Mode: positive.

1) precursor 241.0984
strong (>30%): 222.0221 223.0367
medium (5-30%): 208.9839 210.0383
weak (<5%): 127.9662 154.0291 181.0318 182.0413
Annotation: Reads as iron adduct ion (FeC10H21N2O+). A better scan would help confirm this. RT = 6.6 min

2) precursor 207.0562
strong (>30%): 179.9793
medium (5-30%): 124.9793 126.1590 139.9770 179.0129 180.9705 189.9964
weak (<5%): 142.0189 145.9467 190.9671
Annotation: The ion is C12H12ClO+. A better scan would help confirm this. Much of the strong signal is not assigned to this ion. RT = 6.6 min

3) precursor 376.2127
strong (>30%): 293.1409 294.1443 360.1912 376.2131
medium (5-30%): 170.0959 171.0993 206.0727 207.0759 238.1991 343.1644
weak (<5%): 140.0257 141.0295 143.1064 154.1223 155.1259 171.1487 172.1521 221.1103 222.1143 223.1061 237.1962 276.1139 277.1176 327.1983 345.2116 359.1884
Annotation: Ion formula probably C21H31ClN3O+. A better scan would help confirm this. Much of the strong signal is not assigned to this ion. RT = 6.7 min

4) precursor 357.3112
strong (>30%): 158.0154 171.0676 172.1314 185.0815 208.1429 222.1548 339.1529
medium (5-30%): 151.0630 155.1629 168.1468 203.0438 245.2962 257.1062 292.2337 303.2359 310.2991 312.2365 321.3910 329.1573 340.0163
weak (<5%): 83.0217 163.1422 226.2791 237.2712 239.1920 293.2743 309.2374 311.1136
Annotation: Ion formula probably C20H41N2O3+. A better scan would help confirm this. Much of the strong signal is not assigned to this ion. RT = 6.9 min

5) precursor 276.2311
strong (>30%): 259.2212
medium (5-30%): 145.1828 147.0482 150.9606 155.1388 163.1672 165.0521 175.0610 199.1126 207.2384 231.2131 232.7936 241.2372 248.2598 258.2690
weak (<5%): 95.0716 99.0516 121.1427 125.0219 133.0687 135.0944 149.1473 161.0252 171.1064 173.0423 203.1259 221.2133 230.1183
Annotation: The ion is C18H30NO+. A better scan would help confirm this. Much of the strong signal is not assigned to this ion. RT = 6.9 min

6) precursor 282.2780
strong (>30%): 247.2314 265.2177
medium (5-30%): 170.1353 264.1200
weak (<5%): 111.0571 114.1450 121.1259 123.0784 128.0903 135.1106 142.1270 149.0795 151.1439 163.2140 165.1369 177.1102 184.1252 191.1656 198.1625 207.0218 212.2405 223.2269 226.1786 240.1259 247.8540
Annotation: Ion formula probably C18H36NO+. Much of the strong signal is not assigned to this ion. RT = 7.0 min

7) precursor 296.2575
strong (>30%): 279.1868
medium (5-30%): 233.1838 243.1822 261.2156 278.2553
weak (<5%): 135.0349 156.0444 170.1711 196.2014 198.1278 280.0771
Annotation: Ion formula probably C18H34NO2+. This ion alone may not settle the call. Much of the strong signal is not assigned to this ion. RT = 7.1 min

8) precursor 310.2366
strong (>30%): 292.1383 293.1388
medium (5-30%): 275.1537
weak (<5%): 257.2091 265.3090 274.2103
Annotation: The ion is C18H32NO3+. A better scan would help confirm this. Much of the strong signal is not assigned to this ion. RT = 7.2 min

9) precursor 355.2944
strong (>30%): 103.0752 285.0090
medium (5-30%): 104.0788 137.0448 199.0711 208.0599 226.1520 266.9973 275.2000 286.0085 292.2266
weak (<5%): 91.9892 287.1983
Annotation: Reads as siloxane background ion. RT = 7.3 min

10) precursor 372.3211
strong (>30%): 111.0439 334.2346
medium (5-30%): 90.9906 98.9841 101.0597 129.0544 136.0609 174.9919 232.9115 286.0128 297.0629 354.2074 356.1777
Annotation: Low-mass fragments fit 129.0544 C6H9O3+, 111.0439 C6H7O2+, 101.0597 C5H9O2+. No formula scored well. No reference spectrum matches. RT = 7.4 min

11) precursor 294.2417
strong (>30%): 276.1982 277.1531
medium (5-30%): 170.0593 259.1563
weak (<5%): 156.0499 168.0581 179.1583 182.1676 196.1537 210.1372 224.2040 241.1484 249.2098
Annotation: The ion is C18H32NO2+. A better scan would help confirm this. Much of the strong signal is not assigned to this ion. RT = 7.6 min

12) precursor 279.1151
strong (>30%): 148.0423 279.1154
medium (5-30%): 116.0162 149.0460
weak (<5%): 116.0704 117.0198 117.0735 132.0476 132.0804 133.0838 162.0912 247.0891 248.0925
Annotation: Candidate ion formulas, none certain: C14H19N2O2S+ (71% of fragment height). If right, neutral C14H18N2O2S, [M+H]+. If C14H19N2O2S+: peaks explained: 247.0891 C13H15N2OS+, 148.0423 C5H10NO2S+, 116.0704 C5H10NO2+, 116.0162 C4H6NOS+. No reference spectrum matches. RT = 7.6 min

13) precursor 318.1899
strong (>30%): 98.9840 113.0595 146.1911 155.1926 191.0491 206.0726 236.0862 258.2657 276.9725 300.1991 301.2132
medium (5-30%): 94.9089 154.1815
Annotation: Ion formula probably C15H28NO6+. A better scan would help confirm this. RT = 7.6 min

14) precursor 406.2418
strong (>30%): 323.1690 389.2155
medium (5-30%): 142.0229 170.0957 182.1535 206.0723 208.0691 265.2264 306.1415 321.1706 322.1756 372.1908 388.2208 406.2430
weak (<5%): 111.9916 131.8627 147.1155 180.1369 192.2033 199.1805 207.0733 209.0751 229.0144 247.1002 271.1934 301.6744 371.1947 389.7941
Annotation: Neutral losses: NH3 to 389.2155. Low-mass fragments fit 170.0957 C12H12N+. No formula scored well. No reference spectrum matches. RT = 7.6 min

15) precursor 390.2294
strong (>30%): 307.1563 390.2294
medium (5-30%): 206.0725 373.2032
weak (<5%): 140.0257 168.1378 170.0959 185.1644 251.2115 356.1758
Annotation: Neutral losses: NH3 to 373.2032. Candidate ion formulas, none certain: C22H33ClN3O+ (93% of fragment height). If right, neutral C22H32ClN3O, [M+H]+. If C22H33ClN3O+: assigned ions: 373.2032 C22H30ClN2O+, 307.1563 C17H24ClN2O+, 251.2115 C15H27N2O+, 206.0725 C12H13ClN+, 185.1644 C10H21N2O+, 170.0959 C12H12N+. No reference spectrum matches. RT = 7.6 min

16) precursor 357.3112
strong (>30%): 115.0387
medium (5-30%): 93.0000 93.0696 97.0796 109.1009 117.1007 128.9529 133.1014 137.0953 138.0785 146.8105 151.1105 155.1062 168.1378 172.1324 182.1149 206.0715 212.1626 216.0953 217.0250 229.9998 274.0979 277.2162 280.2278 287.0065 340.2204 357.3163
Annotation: Low-mass fragments fit 133.1014 C10H13+, 115.0387 C5H7O3+, 109.1009 C8H13+, 93.0696 C7H9+. Candidate ion formulas, none certain: C20H41N2O3+ (52% of fragment height). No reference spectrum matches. RT = 8.0 min

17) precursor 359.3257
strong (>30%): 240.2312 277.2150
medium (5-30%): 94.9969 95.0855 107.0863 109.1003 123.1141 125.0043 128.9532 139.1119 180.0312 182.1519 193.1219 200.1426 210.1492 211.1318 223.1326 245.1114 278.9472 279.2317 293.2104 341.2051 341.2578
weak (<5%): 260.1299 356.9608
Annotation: Low-mass fragments fit 139.1119 C9H15O+, 109.1003 C8H13+, 95.0855 C7H11+. No formula scored well. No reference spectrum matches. RT = 8.0 min

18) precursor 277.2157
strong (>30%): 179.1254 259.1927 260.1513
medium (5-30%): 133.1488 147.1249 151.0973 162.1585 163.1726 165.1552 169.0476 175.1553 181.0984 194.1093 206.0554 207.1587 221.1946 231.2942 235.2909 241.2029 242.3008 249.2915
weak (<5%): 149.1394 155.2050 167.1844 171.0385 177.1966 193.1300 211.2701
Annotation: Ion formula probably C18H29O2+. A better scan would help confirm this. Much of the strong signal is not assigned to this ion. RT = 8.0 min

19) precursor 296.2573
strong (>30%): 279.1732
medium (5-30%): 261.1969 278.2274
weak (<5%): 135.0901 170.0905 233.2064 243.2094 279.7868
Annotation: The ion is C18H34NO2+. A better scan would help confirm this. Much of the strong signal is not assigned to this ion. RT = 8.3 min

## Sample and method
Sample origin: Mus musculus
Instrument: LTQ Orbitrap Velos
Material: brain cortex
Extract: MPLEx chloroform/methanol, lipid phase
Strain: C57BL/6J
Time: 2 days
Method: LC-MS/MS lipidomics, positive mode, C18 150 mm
Treatment: mock (PBS)
Title: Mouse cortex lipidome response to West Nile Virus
Keywords: omics, lipidomics, WNV
MassIVE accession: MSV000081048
